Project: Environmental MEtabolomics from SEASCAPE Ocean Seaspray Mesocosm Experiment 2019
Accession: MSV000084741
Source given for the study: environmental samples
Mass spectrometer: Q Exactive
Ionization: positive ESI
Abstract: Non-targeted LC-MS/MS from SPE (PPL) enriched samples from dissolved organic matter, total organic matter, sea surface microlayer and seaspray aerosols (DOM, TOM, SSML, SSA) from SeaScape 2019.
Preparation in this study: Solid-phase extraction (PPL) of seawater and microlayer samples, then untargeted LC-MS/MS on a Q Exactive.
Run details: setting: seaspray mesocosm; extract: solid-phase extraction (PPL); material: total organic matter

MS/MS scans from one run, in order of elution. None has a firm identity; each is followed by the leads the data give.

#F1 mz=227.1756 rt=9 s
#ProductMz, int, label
100.1120, 1.00, C6H14N+
143.0869, 0.08, 
171.1179, 0.08, 
185.0972, 0.07, 
199.1131, 0.09, 
209.0621, 0.08, 
209.0977, 0.08, 
209.1354, 0.06, 
209.1654, 0.40, C12H21N2O+
227.1759, 0.97, precursor
Result: [M+H]+ of C12H22N2O2; best candidate, uncertain: 1,8-diazacyclotetradecane-2,7-dione, O=C1CCCCC(=O)NCCCCCCN1. A better scan would help confirm this.
Chance of each structure for C12H22N2O2 [M+H]+: 59% 1,8-diazacyclotetradecane-2,7-dione, O=C1CCCCC(=O)NCCCCCCN1; 41% something else

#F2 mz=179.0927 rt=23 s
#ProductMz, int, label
95.0602, 0.11, C5H7N2+
105.0701, 0.03, 
107.0854, 0.03, 
119.0861, 0.03, 
133.1013, 0.09, 
137.0618, 0.03, 
137.0821, 1.00, C6H9N4+
151.0763, 0.03, 
161.0606, 0.03, 
161.0967, 0.06, 
Result: Likely formula C8H10N4O ([M+H]+, ion C8H11N4O+).

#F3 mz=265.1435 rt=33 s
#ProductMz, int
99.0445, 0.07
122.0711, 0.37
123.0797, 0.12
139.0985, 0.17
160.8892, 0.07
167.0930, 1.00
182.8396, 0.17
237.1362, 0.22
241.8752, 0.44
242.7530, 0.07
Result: Tentative composition C15H21O4+. A better scan would help confirm this. Much of the strong signal is not assigned to this ion.

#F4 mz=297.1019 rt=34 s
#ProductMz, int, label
120.9813, 0.08, 
122.0712, 1.00, C6H8N3+
134.1795, 0.05, 
135.8969, 0.05, 
142.9835, 0.05, 
154.0715, 0.05, 
253.8801, 0.05, 
255.1396, 0.05, 
279.1771, 0.05, 
297.1015, 0.34, precursor
Result: Tentative composition C12H17N4O3S+. A better scan would help confirm this.

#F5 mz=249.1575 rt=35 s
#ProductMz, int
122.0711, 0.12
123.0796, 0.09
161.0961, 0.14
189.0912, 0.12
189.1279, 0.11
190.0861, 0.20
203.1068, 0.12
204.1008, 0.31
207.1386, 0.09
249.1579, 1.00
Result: Ion formula C12H22N2NaO2+; adduct and structure open. This ion alone may not settle the call.

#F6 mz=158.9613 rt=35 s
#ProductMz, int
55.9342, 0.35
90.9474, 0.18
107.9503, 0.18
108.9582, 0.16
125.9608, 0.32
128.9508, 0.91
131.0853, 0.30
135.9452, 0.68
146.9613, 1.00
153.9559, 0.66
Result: Likely inorganic or metal-containing ion.

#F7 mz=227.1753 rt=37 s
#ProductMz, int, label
96.0808, 0.04, C6H10N+
100.1119, 0.90, C6H14N+
114.0913, 0.08, C6H12NO+
157.1017, 0.05, 
171.0799, 0.04, 
171.1169, 0.04, 
199.1124, 0.06, 
209.0602, 0.05, 
209.1648, 0.41, C12H21N2O+
227.1756, 1.00, precursor
Result: Likely formula C12H22N2O2 ([M+H]+, ion C12H23N2O2+). A better scan would help confirm this.
Chance of each structure for C12H22N2O2 [M+H]+: 38% 1,8-diazacyclotetradeca-7,14-diene-7,14-diol, OC1=NCCCCCC(O)=NCCCCC1; 10% 1,8-diazacyclotetradecane-2,7-dione, O=C1CCCCC(=O)NCCCCCCN1; 5% 6-(3,4,5,6-tetrahydro-2H-azepin-7-ylamino)hexanoic acid, O=C(O)CCCCCNC1=NCCCCC1; 47% something else

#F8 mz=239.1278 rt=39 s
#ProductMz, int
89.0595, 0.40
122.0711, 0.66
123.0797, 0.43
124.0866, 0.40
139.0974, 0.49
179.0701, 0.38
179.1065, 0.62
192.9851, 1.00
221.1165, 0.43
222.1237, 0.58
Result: Tentative composition C13H19O4+.

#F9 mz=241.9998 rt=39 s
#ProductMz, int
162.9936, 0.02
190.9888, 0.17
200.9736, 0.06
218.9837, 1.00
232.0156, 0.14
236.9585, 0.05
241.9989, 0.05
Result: Likely inorganic or metal-containing ion.

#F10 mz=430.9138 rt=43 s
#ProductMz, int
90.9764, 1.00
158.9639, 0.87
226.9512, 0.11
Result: Probably not a sample metabolite as such: salt cluster ion, C6H6O12Na7+.

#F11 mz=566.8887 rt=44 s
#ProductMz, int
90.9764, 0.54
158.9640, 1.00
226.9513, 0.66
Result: Likely inorganic or metal-containing ion.

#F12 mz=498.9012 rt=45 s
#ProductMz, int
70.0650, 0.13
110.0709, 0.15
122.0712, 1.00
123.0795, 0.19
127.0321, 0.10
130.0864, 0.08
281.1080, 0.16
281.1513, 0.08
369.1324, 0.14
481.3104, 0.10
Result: Probably not a sample metabolite as such: salt cluster ion, C7H3O10F6Na6+. A better scan would help confirm this.

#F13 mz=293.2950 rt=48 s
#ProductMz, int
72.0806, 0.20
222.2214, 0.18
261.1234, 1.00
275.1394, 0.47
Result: Ion formula C19H37N2+; adduct and structure open. A better scan would help confirm this.

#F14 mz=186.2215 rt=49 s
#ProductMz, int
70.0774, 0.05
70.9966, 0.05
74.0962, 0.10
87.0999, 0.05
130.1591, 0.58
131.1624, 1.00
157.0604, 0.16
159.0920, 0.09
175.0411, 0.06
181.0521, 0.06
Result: Ion formula C12H28N+; adduct and structure open. Much of the strong signal is not assigned to this ion.

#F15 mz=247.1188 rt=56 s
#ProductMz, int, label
98.9839, 0.04, 
160.0867, 0.02, C9H10N3+
173.0211, 0.02, 
173.0964, 0.01, 
174.1026, 0.03, C10H12N3+
187.1115, 0.01, 
201.0897, 0.01, 
202.0974, 0.17, C11H12N3O+
219.1240, 0.10, C11H15N4O+
247.1192, 1.00, precursor
Result: Likely formula C12H14N4O2 ([M+H]+, ion C12H15N4O2+).
